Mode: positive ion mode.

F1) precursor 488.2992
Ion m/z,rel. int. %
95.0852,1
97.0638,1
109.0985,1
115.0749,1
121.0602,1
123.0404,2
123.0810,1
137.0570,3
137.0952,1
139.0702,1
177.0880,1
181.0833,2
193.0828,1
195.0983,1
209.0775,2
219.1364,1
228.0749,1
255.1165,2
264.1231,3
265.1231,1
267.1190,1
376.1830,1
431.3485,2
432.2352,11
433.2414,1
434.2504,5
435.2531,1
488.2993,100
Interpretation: Mass differences fit C4H8 to 432.2352. Small ions: 115.0749 C6H11O2+, 95.0852 C7H11+. No confident formula. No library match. Retention 6.0 min.

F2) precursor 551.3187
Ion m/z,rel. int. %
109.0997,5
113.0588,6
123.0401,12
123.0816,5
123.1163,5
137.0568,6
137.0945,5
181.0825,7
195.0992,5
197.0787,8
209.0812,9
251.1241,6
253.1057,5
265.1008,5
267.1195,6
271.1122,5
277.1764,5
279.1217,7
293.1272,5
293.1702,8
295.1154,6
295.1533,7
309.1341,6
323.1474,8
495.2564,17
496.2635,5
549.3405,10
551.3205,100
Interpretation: Small ions: 123.1163 C9H15+, 109.0997 C8H13+. No confident formula. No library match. Retention 6.2 min.

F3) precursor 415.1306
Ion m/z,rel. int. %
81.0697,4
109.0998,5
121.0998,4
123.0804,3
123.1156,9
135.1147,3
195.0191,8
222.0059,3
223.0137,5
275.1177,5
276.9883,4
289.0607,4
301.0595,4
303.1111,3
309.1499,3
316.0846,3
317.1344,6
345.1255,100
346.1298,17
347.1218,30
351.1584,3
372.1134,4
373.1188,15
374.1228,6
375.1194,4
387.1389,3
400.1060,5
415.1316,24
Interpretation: Likely formula C23H23ClO5 ([M+H]+, ion C23H24ClO5+). Retention 5.7 min.

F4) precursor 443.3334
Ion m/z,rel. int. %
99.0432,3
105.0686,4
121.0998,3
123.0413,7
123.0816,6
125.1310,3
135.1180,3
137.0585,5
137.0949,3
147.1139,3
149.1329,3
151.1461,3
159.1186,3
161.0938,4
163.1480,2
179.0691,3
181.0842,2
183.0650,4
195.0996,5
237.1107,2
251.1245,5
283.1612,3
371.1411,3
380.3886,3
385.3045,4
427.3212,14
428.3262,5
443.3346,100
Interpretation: Small ions: 163.1480 C12H19+, 125.1310 C9H17+, 121.0998 C9H13+, 105.0686 C8H9+. No confident formula. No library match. Retention 5.9 min.

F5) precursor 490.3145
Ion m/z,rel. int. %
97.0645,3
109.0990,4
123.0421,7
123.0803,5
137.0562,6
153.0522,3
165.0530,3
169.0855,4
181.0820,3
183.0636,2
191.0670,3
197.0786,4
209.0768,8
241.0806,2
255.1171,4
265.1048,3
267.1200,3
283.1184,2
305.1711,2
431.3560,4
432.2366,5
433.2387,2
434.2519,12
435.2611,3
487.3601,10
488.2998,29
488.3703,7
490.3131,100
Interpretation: Small ions: 123.0803 C8H11O+, 97.0645 C6H9O+. No confident formula. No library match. Retention 6.0 min.

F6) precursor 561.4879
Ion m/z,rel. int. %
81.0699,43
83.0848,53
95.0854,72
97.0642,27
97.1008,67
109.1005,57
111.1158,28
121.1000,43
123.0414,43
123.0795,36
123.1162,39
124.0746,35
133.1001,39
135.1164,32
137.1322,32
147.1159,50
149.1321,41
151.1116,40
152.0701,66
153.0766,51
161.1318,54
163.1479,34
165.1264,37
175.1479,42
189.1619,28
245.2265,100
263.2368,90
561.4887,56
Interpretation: Small ions: 163.1479 C12H19+, 161.1318 C12H17+, 152.0701 C8H10NO2+, 151.1116 C10H15O+, 149.1321 C11H17+, 147.1159 C11H15+, 137.1322 C10H17+, 135.1164 C10H15+, 133.1001 C10H13+, 123.1162 C9H15+, 121.1000 C9H13+, 111.1158 C8H15+, 109.1005 C8H13+, 97.1008 C7H13+, 95.0854 C7H11+, 83.0848 C6H11+, 81.0699 C6H9+. No confident formula. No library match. Retention 6.1 min.

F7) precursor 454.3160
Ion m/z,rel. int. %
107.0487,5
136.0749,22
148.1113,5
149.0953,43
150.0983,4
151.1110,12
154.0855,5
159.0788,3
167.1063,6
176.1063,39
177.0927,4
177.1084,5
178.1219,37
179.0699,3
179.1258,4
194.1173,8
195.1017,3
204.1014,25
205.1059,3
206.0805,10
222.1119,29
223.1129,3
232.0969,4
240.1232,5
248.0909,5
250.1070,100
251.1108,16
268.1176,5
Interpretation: Ion formula probably C25H44NO6+. This ion alone may not settle the call. Estimated probability 0.75. Retention 5.9 min.
Assigned peaks: 107.0487 C7H7O+; 136.0749 C8H10NO+; 148.1113 C10H14N+; 149.0953 C10H13O+; 151.1110 C10H15O+; 154.0855 C8H12NO2+; 167.1063 C10H15O2+; 176.1063 C11H14NO+; 178.1219 C11H16NO+; 194.1173 C11H16NO2+; 204.1014 C12H14NO2+; 206.0805 C11H12NO3+; 222.1119 C12H16NO3+; 248.0909 C13H14NO4+; 268.1176 C13H18NO5+

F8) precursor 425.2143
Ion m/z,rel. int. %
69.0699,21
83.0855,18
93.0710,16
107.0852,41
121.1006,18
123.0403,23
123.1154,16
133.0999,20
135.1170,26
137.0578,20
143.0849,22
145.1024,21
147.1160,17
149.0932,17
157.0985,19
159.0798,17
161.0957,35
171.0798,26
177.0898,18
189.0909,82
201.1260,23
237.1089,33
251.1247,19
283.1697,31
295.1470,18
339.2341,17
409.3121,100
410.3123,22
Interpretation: Ion formula probably C20H34NaO8+. This scan alone may not settle the call. Estimated probability 0.72. Retention 6.2 min.
Assigned peaks: 69.0699 C5H9+; 83.0855 C6H11+; 107.0852 C8H11+; 121.1006 C9H13+; 123.1154 C9H15+; 133.0999 C10H13+; 135.1170 C10H15+; 143.0849 C11H11+; 147.1160 C11H15+; 149.0932 C8H14NaO+; 159.0798 C11H11O+; 161.0957 C11H13O+; 171.0798 C12H11O+; 177.0898 C11H13O2+; 189.0909 C12H13O2+; 201.1260 C14H17O+; 237.1089 C11H18NaO4+; 251.1247 C12H20NaO4+

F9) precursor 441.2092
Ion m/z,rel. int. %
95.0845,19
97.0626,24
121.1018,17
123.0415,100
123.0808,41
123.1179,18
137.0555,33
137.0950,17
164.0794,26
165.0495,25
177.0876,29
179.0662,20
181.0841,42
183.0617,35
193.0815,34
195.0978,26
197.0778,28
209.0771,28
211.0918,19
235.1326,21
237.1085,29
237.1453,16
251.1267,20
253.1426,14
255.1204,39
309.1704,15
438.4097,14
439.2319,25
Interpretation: Likely formula C20H34O9 ([M+Na]+, ion C20H34NaO9+). This scan alone may not settle the call. Estimated probability 0.81. Retention 6.2 min.
Assigned peaks: 95.0845 C7H11+; 97.0626 C4H10NaO+; 137.0555 C6H10NaO2+; 137.0950 C9H13O+; 177.0876 C9H14NaO2+; 179.0662 C8H12NaO3+; 181.0841 C10H13O3+; 183.0617 C7H12NaO4+; 193.0815 C9H14NaO3+; 195.0978 C9H16NaO3+; 197.0778 C8H14NaO4+; 209.0771 C9H14NaO4+; 211.0918 C9H16NaO4+; 235.1326 C14H19O3+; 237.1085 C11H18NaO4+; 237.1453 C12H22NaO3+; 251.1267 C14H19O4+; 253.1426 C14H21O4+; 255.1204 C13H19O5+

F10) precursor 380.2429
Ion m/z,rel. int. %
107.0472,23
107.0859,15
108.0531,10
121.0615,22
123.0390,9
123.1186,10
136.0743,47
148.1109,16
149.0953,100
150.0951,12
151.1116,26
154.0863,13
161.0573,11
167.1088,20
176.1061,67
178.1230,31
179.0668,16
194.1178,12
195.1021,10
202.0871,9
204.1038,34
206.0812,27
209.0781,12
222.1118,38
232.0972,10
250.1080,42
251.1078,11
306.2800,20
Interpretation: Small ions: 151.1116 C10H15O+, 149.0953 C10H13O+, 148.1109 C10H14N+. No confident formula. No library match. Retention 5.9 min.

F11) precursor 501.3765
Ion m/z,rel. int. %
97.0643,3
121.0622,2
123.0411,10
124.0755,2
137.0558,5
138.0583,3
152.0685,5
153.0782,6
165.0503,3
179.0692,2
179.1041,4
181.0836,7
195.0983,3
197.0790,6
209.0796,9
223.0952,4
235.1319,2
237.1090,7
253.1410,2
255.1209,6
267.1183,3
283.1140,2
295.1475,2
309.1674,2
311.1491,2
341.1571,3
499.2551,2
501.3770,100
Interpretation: Small ions: 124.0755 C7H10NO+, 97.0643 C6H9O+. No confident formula. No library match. Retention 6.0 min.

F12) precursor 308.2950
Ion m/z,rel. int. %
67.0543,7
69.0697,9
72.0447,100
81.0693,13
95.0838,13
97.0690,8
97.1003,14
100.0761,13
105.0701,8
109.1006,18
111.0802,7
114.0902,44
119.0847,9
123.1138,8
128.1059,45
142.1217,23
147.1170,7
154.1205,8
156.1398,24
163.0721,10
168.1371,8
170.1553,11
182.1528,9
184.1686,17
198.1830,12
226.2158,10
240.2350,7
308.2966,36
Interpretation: A weak lead: FA 18:2 amide of dimethylamine, C20H37NO, [M+H]+. Estimated probability 0.59. Retention 6.2 min.
Assigned peaks: 67.0543 C5H7+; 69.0697 C5H9+; 72.0447 C3H6NO+; 81.0693 C6H9+; 97.1003 C7H13+; 105.0701 C8H9+; 109.1006 C8H13+; 111.0802 C7H11O+; 114.0902 C6H12NO+; 119.0847 C9H11+; 128.1059 C7H14NO+; 142.1217 C8H16NO+; 168.1371 C10H18NO+; 182.1528 C11H20NO+; 184.1686 C11H22NO+; 198.1830 C12H24NO+; 226.2158 C14H28NO+; 308.2966 C20H38NO+ precursor

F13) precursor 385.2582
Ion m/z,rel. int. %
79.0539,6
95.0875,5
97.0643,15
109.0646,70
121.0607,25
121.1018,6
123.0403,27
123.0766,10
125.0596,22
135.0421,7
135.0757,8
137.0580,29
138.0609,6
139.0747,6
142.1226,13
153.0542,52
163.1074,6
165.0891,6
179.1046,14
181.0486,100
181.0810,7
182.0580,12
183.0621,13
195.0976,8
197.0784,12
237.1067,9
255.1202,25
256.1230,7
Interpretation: Likely formula C21H36O6 ([M+H]+, ion C21H37O6+). Estimated probability 0.89. Retention 6.0 min.
Chance of each structure for C21H36O6 [M+H]+: 11% tributyl cyclohexane-1,2,3-tricarboxylate, CCCCOC(=O)C1CCCC(C(=O)OCCCC)C1C(=O)OCCCC; 7% tributyl cyclohexane-1,2,4-tricarboxylate, CCCCOC(=O)C1CCC(C(=O)OCCCC)C(C(=O)OCCCC)C1; 4% tributyl cyclohexane-1,3,5-tricarboxylate, CCCCOC(=O)C1CC(C(=O)OCCCC)CC(C(=O)OCCCC)C1; 3% tris(2-methylpropyl) cyclohexane-1,2,3-tricarboxylate, CC(C)COC(=O)C1CCCC(C(=O)OCC(C)C)C1C(=O)OCC(C)C; 75% something else
Assigned peaks: 79.0539 C6H7+; 97.0643 C6H9O+; 109.0646 C7H9O+; 125.0596 C7H9O2+; 137.0580 C8H9O2+; 139.0747 C8H11O2+; 153.0542 C8H9O3+; 165.0891 C10H13O2+; 179.1046 C11H15O2+; 181.0486 C9H9O4+; 255.1202 C13H19O5+

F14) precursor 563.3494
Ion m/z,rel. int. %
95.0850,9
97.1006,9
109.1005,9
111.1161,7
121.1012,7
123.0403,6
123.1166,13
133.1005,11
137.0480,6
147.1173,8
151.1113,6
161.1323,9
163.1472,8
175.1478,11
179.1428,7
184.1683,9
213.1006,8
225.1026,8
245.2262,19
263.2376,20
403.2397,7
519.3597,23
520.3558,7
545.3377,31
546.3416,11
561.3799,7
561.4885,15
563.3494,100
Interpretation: Mass differences fit H2O to 545.3377. Small ions: 163.1472 C12H19+, 161.1323 C12H17+, 151.1113 C10H15O+, 133.1005 C10H13+, 123.1166 C9H15+, 121.1012 C9H13+, 111.1161 C8H15+, 109.1005 C8H13+, 97.1006 C7H13+, 95.0850 C7H11+. No confident formula. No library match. Retention 6.0 min.

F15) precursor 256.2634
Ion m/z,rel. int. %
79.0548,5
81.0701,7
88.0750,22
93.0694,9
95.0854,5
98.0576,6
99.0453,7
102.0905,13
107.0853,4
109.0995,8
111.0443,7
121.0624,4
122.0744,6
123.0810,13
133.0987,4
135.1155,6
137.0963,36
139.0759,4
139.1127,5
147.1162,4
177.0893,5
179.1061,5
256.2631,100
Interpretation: Composition C16H34NO+; not identified further. This scan alone may not settle the call. Retention 5.9 min.

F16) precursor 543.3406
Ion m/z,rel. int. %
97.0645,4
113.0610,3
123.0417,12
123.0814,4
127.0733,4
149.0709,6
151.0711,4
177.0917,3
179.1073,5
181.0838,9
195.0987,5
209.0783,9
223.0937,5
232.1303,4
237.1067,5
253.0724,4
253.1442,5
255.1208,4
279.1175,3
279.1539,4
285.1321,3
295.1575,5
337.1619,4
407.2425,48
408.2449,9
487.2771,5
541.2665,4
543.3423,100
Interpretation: Mass differences fit C4H8 to 487.2771. Small ions: 97.0645 C6H9O+. No confident formula. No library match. Retention 5.8 min.

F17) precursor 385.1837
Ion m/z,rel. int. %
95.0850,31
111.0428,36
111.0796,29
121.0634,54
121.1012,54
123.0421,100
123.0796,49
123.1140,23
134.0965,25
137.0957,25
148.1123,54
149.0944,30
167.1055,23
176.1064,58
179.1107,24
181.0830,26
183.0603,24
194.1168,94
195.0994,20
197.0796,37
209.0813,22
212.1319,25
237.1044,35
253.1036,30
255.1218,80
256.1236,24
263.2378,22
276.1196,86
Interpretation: Small ions: 137.0957 C9H13O+, 134.0965 C9H12N+, 121.1012 C9H13+, 95.0850 C7H11+. No confident formula. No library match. Retention 5.8 min.

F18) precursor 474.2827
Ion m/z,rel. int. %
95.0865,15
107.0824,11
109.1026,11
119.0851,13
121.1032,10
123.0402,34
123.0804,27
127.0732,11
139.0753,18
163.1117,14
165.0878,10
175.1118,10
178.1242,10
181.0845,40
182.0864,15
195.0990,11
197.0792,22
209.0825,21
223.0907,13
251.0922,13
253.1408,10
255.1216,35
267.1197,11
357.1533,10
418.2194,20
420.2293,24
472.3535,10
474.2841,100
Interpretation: Mass differences fit C4H8 to 418.2194. Small ions: 163.1117 C11H15O+, 139.0753 C8H11O2+, 123.0804 C8H11O+, 119.0851 C9H11+. No confident formula. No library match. Retention 5.9 min.

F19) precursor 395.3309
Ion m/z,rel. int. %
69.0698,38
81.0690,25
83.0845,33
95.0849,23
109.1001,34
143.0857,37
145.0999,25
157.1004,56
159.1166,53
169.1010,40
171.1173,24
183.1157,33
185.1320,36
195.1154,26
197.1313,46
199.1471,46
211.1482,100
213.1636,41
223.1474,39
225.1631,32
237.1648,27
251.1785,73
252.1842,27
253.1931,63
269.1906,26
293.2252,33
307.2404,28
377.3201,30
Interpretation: Composition C28H43O+; not identified further. Class: Steroids and steroid derivatives. Estimated probability 1.00. Retention 5.9 min.
Chance of each structure: 20% Cerevisterol, CC(C)C(C)C=CC(C)C1CCC2C3=CC(O)C4(O)CC(O)CCC4(C)C3CCC21C as [M+H-2H2O]+; 14% ergosta-5,7,22,24(28)-tetraen-3beta-ol, C=C(C=CC(C)C1CCC2C3=CC=C4CC(O)CCC4(C)C3CCC21C)C(C)C as [M+H]+; 6% 2beta,3beta,12alpha-trihydroxyergosta-7,22-diene, CC(C)C(C)C=CC(C)C1CCC2C3=CCC4CC(O)C(O)CC4(C)C3CC(O)C21C as [M+H-2H2O]+; 60% something else
Assigned peaks: 69.0698 C5H9+; 81.0690 C6H9+; 83.0845 C6H11+; 95.0849 C7H11+; 109.1001 C8H13+; 145.0999 C11H13+; 157.1004 C12H13+; 159.1166 C12H15+; 169.1010 C13H13+; 183.1157 C14H15+; 185.1320 C14H17+; 195.1154 C15H15+; 197.1313 C15H17+; 199.1471 C15H19+; 213.1636 C16H21+; 223.1474 C17H19+; 225.1631 C17H21+; 251.1785 C19H23+; 253.1931 C19H25+; 293.2252 C22H29+; 307.2404 C23H31+; 377.3201 C28H41+

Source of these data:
Organism or sample type: Penicillium philippinense
MS platform: impact HD
Preparation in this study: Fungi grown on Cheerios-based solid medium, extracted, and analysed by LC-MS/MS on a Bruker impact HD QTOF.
Medium: Cheerios-based medium
Material: fungal culture extract
Project: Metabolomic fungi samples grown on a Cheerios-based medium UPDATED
